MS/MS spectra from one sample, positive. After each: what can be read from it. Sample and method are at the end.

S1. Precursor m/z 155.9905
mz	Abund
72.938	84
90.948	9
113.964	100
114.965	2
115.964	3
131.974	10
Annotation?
Reads as inorganic or metal-containing ion. Observed at 382 s.

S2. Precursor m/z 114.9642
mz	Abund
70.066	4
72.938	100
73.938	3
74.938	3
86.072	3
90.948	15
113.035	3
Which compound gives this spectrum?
Reads as inorganic or metal-containing ion. Observed at 384 s.

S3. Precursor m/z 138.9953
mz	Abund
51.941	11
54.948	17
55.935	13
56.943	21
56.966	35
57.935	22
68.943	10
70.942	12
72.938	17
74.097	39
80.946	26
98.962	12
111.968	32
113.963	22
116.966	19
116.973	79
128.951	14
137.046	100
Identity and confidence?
Reads as inorganic or metal-containing ion. Observed at 380 s.

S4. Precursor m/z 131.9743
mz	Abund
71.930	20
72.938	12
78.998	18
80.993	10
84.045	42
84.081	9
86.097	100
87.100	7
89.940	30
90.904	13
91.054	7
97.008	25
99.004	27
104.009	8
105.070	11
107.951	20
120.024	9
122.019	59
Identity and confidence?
No confident formula. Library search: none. Observed at 383 s.

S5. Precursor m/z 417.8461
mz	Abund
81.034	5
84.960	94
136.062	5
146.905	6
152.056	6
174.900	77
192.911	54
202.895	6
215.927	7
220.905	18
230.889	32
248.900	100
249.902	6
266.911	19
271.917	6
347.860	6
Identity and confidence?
Reads as inorganic or metal-containing ion. Observed at 381 s.

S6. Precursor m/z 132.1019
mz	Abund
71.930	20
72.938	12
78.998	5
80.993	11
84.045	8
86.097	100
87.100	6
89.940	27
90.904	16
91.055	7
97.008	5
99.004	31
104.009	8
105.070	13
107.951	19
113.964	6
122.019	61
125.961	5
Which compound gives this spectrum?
Ion C6H14NO2+, likely [M+H]+ of C6H13NO2; structure open. Some main peaks are unassigned, so the spectrum may be mixed. Observed at 384 s.

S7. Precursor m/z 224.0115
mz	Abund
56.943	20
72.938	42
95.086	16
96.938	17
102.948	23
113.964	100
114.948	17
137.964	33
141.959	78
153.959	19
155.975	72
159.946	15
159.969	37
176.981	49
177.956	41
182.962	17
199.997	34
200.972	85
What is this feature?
Reads as inorganic or metal-containing ion. Observed at 380 s.

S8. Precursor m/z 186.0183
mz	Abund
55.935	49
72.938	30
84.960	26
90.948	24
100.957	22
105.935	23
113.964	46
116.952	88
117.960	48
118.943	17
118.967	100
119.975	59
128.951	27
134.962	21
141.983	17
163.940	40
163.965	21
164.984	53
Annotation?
Reads as inorganic or metal-containing ion. Observed at 385 s.

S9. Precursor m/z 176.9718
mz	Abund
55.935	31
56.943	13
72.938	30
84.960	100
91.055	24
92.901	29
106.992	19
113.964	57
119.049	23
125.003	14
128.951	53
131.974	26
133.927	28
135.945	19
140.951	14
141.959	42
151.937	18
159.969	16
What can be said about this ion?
Reads as inorganic or metal-containing ion. Observed at 386 s.

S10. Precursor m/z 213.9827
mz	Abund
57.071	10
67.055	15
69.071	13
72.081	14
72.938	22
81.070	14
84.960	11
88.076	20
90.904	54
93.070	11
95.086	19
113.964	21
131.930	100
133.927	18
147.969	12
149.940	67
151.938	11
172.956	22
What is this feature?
Reads as inorganic or metal-containing ion. Observed at 383 s.

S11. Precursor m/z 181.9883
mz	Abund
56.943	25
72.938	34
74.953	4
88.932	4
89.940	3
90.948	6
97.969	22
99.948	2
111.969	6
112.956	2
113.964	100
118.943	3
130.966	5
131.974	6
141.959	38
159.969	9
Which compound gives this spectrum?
Reads as inorganic or metal-containing ion. Observed at 383 s.

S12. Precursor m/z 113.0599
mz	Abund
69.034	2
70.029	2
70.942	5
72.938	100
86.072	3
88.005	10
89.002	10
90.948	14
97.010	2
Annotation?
Ion formula probably C6H9O2+. This spectrum alone may not be enough to confirm it. Some main peaks are unassigned, so the spectrum may be mixed. Observed at 385 s.

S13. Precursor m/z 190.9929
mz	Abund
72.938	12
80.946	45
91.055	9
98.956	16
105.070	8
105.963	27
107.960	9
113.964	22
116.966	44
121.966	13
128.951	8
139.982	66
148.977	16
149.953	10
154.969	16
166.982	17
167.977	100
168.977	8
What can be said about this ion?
Reads as inorganic or metal-containing ion. Observed at 384 s.

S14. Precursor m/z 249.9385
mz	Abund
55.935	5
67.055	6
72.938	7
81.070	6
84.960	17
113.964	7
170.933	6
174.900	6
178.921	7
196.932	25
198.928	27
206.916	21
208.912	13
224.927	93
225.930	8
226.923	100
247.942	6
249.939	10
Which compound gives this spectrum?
Reads as inorganic or metal-containing ion. Observed at 386 s.

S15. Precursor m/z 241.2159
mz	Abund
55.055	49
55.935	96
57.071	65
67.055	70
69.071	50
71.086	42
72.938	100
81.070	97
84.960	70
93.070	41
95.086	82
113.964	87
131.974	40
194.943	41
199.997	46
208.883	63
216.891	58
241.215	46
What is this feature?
Ion C15H29O2+, likely [M+H]+ of C15H28O2; structure open. Some main peaks are unassigned, so the spectrum may be mixed. Observed at 383 s.

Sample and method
Organism or sample type: Mus musculus
Instrument: Q Exactive
Sample: treatment: carnitine; latitude and longitude as deposited: 35.19 N, 97.44 W; material: heart slices; method: C8 column, positive mode, Q Exactive; extract: methanol-water (1:1)
Dataset: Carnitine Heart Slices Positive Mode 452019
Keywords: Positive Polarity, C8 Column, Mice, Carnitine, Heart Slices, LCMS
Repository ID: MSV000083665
